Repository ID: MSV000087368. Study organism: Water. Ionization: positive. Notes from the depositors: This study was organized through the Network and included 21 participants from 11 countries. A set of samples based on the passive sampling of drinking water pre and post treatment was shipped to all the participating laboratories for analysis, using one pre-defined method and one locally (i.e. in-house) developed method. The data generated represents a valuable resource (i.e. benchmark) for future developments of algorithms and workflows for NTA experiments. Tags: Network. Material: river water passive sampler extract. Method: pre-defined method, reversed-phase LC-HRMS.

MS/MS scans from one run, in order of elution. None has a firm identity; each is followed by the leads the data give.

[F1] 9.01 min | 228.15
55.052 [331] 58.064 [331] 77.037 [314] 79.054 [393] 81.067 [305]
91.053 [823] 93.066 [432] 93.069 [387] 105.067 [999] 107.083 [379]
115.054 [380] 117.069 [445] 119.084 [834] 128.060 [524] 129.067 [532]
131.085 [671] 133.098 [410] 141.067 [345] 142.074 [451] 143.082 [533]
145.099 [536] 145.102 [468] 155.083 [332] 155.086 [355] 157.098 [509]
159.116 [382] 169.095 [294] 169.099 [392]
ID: Low-mass fragments fit 115.054 C9H7+. No confident formula. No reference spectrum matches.

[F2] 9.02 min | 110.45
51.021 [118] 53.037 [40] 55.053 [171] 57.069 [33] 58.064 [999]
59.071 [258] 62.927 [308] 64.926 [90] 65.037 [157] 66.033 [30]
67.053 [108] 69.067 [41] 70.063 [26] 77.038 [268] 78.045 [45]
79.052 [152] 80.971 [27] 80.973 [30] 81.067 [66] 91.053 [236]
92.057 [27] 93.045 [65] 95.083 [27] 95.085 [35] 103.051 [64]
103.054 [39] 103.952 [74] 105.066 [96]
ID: No confident formula. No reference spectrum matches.

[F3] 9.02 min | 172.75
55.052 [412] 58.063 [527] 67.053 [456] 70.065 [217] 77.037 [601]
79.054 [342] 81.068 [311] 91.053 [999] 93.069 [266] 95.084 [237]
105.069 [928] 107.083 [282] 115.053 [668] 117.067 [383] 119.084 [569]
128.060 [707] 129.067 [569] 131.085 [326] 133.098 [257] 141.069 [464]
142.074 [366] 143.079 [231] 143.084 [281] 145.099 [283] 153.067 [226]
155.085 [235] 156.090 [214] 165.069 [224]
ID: No confident formula. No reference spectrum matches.

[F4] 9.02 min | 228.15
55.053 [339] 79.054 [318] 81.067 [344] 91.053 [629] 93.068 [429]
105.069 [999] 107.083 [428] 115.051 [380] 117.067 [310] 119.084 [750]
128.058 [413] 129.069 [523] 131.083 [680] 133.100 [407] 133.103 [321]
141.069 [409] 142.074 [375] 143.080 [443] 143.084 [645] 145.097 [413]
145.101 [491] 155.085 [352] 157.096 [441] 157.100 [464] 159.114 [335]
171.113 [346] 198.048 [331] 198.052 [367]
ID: No confident formula. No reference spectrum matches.

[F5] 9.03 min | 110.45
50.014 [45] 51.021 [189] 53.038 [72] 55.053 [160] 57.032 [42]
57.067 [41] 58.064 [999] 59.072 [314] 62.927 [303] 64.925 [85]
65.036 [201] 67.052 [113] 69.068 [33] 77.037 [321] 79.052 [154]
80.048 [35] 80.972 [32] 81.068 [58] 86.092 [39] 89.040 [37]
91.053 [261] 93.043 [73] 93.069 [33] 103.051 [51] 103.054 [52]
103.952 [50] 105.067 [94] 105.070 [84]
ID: No confident formula. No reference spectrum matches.

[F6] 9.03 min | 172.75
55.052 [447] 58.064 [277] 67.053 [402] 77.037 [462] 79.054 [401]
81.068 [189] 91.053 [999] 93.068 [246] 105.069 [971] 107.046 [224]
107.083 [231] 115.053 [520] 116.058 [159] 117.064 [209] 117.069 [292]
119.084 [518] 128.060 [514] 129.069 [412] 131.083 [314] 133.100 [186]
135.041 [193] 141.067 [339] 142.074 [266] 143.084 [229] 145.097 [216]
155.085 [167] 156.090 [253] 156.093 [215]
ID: No confident formula. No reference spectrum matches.

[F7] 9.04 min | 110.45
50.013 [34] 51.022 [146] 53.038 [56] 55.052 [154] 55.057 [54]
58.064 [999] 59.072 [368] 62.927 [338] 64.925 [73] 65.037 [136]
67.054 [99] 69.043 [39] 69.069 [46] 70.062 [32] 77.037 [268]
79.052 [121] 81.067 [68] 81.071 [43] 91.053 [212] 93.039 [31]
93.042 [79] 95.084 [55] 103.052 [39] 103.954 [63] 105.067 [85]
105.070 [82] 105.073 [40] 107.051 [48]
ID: No confident formula. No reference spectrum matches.

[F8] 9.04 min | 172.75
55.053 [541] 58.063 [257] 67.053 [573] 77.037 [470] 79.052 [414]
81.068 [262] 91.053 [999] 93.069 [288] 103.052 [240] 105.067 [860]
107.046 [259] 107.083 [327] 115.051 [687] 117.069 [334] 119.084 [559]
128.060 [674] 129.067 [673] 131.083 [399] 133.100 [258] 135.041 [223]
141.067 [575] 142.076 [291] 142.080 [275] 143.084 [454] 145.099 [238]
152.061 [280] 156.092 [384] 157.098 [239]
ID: No confident formula. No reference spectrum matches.

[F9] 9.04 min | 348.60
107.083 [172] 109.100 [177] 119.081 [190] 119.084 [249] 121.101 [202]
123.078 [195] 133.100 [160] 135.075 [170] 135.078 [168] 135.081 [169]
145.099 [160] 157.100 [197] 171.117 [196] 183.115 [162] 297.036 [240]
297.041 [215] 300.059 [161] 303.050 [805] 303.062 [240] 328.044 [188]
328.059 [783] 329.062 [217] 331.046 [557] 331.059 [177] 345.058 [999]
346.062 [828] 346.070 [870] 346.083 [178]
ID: No confident formula. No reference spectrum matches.

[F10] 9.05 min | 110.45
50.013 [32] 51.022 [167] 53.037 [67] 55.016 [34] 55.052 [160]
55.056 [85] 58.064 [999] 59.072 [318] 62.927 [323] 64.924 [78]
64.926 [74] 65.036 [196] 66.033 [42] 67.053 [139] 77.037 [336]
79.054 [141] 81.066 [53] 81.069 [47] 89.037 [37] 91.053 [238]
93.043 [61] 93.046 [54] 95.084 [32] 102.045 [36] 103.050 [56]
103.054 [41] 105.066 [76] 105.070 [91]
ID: No confident formula. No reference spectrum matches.

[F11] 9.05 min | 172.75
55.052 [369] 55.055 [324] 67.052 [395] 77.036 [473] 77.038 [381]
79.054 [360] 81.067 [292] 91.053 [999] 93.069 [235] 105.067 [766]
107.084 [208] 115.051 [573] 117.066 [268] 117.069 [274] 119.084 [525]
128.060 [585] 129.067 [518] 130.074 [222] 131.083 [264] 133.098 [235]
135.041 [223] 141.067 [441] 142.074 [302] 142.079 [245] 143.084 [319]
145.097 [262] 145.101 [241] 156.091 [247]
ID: No confident formula. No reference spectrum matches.

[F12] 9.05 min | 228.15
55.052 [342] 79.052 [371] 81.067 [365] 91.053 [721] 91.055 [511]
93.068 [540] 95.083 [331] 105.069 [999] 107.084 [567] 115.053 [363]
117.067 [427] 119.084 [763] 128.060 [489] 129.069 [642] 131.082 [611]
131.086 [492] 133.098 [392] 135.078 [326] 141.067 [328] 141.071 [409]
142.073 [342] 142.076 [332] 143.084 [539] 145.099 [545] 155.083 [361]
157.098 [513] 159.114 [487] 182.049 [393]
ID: No confident formula. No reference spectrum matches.

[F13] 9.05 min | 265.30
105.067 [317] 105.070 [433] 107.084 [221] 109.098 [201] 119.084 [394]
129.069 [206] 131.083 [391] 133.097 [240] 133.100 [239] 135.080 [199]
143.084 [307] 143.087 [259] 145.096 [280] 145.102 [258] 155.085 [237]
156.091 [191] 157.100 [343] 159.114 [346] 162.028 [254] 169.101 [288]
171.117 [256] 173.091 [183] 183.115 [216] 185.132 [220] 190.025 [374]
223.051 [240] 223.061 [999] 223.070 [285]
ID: No confident formula. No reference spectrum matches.

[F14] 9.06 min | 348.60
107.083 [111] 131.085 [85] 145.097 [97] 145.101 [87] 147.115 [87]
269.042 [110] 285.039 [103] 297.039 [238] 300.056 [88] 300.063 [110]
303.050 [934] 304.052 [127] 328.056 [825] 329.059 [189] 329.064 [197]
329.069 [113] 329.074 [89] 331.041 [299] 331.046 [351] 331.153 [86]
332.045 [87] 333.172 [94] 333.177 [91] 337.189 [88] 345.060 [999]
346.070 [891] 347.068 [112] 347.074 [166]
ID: Low-mass fragments fit 145.097 C6H13N2O2+. No confident formula. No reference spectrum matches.

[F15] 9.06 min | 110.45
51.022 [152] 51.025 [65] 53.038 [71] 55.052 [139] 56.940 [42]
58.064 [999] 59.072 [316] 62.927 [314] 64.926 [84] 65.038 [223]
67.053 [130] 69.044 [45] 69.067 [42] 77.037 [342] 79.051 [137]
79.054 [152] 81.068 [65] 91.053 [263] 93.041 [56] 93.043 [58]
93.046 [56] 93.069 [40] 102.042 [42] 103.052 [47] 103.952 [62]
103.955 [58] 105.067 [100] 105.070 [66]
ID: No confident formula. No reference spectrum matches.

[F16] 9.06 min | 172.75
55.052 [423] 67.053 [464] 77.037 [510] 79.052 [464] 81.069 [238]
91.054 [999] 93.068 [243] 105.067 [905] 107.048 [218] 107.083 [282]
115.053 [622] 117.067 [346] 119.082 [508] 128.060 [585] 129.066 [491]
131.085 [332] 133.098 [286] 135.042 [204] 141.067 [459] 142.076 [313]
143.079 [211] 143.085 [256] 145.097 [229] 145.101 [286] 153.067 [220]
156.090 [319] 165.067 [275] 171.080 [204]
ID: No confident formula. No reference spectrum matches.

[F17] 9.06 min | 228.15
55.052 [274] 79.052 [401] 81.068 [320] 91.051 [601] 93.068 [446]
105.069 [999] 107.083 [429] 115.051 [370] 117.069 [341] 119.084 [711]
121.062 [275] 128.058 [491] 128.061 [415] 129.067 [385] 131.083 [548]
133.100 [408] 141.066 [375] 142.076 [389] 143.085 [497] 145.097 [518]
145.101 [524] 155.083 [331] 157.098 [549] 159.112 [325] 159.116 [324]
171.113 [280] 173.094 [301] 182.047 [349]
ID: Low-mass fragments fit 143.085 C11H11+. No confident formula. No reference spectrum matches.

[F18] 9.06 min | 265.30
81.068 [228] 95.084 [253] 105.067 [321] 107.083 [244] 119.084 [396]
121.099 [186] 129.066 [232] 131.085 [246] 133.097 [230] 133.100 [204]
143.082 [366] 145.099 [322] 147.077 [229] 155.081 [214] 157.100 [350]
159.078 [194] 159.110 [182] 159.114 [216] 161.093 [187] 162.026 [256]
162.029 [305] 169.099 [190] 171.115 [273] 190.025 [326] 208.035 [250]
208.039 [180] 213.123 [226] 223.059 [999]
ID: No confident formula. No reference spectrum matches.

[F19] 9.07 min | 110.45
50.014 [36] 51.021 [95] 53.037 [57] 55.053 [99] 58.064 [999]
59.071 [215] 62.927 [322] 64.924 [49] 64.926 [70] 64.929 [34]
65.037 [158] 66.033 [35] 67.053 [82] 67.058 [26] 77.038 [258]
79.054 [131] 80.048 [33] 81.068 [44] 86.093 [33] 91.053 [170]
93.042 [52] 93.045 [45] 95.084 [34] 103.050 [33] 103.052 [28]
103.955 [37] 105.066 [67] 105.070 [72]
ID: No confident formula. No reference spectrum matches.
